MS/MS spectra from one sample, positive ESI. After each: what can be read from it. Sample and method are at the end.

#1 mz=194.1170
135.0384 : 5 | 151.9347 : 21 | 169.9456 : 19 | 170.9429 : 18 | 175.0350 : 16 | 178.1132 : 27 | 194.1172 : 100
Ion formula probably C11H16NO2+. This scan alone may not settle the call. Some main peaks are unassigned, so the spectrum may be mixed. Elutes at 3.7 min.

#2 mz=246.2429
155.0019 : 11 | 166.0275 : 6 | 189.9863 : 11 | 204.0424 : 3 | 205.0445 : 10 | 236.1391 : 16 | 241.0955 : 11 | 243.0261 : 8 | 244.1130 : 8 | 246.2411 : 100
Ion formula probably C14H32NO2+. Elutes at 4.0 min.

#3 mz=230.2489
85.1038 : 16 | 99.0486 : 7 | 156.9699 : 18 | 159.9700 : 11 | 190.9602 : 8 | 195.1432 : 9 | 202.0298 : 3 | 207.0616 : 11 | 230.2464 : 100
Ion formula probably C14H32NO+. Elutes at 4.6 min.

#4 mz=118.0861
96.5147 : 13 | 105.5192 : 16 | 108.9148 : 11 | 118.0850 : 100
Ion formula probably C5H12NO2+. This scan alone may not settle the call. Elutes at 3.4 min.

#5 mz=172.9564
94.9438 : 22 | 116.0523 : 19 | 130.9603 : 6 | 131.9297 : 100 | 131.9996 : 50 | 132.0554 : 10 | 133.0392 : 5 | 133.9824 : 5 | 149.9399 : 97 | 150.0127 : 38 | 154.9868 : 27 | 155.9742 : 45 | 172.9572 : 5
Likely inorganic or metal-containing ion. Elutes at 2.9 min.

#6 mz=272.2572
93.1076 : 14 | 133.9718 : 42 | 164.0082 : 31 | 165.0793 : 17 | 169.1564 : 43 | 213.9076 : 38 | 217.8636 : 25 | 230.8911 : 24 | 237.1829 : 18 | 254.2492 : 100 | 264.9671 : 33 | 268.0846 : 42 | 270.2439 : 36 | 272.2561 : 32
Ion formula probably C16H34NO2+. This scan alone may not settle the call. Some main peaks are unassigned, so the spectrum may be mixed. Elutes at 4.7 min.

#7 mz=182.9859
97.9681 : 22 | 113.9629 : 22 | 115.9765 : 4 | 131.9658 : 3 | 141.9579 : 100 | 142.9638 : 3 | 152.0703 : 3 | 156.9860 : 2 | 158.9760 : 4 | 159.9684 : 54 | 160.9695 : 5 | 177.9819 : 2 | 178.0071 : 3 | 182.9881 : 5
Likely inorganic or metal-containing ion. Elutes at 2.5 min.

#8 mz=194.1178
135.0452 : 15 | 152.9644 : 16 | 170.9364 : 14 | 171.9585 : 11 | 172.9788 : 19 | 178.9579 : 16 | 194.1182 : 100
Ion formula probably C11H16NO2+. Elutes at 2.9 min.

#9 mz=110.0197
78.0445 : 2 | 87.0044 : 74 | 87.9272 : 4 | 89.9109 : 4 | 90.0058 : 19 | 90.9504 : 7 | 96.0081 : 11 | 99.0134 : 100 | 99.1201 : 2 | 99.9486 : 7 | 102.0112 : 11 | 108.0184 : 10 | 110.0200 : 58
Probably not a sample metabolite as such: magnesium adduct ion, MgC2H7O2Na+. This scan alone may not settle the call. Elutes at 3.7 min.

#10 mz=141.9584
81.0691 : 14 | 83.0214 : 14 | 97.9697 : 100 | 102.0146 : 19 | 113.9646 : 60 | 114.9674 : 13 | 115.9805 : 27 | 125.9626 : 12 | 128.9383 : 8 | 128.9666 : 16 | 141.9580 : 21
Likely inorganic or metal-containing ion. Elutes at 3.1 min.

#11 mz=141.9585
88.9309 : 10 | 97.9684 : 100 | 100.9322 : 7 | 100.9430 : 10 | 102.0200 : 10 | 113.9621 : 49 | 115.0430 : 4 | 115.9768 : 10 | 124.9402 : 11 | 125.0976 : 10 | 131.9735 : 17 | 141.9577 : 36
Likely inorganic or metal-containing ion. Elutes at 2.6 min.

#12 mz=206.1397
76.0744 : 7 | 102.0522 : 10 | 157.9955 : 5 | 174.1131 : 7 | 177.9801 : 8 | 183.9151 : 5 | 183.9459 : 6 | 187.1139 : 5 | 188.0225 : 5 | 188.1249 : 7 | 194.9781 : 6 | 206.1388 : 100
Ion formula probably C9H20NO4+. Elutes at 2.7 min.

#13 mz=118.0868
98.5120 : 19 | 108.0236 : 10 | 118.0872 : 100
Ion formula probably C5H12NO2+. This scan alone may not settle the call. Elutes at 4.6 min.

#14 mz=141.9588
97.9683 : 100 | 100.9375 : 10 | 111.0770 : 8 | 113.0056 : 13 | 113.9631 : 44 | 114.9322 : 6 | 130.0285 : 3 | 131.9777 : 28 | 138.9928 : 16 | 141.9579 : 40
Likely inorganic or metal-containing ion. Elutes at 4.8 min.

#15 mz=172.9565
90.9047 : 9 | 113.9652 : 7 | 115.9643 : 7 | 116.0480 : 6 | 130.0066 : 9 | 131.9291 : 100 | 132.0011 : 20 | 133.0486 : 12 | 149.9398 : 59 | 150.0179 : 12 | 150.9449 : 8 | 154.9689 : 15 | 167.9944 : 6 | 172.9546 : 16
Likely inorganic or metal-containing ion. Elutes at 4.7 min.

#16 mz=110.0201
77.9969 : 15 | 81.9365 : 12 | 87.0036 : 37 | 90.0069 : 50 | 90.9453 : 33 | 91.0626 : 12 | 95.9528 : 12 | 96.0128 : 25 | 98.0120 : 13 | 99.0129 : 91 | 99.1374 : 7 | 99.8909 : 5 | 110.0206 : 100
Probably not a sample metabolite as such: magnesium adduct ion, MgC2H7O2Na+. This scan alone may not settle the call. Elutes at 4.3 min.

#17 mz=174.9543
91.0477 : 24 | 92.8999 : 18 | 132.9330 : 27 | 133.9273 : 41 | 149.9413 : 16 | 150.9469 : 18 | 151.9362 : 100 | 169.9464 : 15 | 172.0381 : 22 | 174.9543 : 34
Likely inorganic or metal-containing ion. Elutes at 4.2 min.

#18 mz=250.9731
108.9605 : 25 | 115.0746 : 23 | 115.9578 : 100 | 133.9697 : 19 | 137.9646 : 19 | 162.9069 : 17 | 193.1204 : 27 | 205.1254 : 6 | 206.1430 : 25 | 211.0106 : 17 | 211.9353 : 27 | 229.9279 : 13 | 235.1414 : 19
Likely inorganic or metal-containing ion. This scan alone may not settle the call. Elutes at 4.8 min.

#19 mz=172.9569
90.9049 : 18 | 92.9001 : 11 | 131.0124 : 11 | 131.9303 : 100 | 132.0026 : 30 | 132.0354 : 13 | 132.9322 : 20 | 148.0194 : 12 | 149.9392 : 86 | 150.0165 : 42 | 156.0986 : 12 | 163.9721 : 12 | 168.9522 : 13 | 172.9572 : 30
Likely inorganic or metal-containing ion. Elutes at 4.3 min.

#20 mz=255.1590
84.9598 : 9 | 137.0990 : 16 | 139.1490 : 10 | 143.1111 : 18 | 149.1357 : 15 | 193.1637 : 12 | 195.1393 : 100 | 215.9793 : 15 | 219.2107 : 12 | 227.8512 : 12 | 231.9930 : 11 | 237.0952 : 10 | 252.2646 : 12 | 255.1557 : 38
Ion formula C14H23O4+; adduct and structure open. This scan alone may not settle the call. Elutes at 4.5 min.

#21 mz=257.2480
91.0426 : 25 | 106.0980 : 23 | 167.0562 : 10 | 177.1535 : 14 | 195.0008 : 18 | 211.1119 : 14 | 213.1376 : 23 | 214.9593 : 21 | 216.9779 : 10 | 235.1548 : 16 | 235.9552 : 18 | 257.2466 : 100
Ion formula probably C16H33O2+. Some main peaks are unassigned, so the spectrum may be mixed. Elutes at 2.2 min.

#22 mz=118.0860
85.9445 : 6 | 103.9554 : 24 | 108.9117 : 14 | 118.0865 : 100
Ion formula probably C5H12NO2+. Elutes at 3.0 min.

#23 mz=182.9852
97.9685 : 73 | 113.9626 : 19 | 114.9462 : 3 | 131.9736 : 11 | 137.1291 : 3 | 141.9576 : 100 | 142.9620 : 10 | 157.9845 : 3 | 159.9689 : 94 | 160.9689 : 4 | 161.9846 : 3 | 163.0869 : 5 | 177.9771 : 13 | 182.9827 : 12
Likely inorganic or metal-containing ion. Elutes at 4.8 min.

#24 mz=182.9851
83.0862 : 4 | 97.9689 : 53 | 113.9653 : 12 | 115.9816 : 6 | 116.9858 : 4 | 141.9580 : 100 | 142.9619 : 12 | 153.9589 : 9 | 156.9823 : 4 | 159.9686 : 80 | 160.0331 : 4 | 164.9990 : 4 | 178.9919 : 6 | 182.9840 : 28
Likely inorganic or metal-containing ion. Elutes at 4.2 min.

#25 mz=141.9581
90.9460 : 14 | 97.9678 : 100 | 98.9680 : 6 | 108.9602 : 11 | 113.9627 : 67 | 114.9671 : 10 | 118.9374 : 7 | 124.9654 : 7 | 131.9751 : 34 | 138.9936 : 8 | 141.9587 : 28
Likely inorganic or metal-containing ion. Elutes at 4.3 min.

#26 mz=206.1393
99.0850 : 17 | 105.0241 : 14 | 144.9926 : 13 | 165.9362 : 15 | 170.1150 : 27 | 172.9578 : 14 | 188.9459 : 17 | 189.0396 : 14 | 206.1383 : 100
Ion formula C9H20NO4+; adduct and structure open. This scan alone may not settle the call. Elutes at 3.3 min.

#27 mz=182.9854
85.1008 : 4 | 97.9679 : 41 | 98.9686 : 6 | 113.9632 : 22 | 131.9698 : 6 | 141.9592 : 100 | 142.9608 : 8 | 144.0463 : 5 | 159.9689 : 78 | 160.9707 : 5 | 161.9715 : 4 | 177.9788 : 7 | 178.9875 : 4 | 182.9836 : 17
Likely inorganic or metal-containing ion. Elutes at 3.0 min.

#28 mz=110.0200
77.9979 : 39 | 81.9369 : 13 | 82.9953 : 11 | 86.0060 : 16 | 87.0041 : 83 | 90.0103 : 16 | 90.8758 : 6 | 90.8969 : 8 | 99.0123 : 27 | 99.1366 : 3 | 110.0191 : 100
Probably not a sample metabolite as such: magnesium adduct ion, MgC2H7O2Na+. This scan alone may not settle the call. Elutes at 4.8 min.

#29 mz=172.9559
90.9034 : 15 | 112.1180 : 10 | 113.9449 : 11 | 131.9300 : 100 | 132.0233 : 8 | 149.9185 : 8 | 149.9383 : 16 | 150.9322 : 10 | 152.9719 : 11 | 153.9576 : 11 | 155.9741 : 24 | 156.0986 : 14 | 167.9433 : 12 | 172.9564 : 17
Likely inorganic or metal-containing ion. This scan alone may not settle the call. Elutes at 3.4 min.

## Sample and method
Mass spectrometer: maXis
Method: C18 reverse phase, ESI positive, maXis
Run type: blank
Title: Children Saliva
Repository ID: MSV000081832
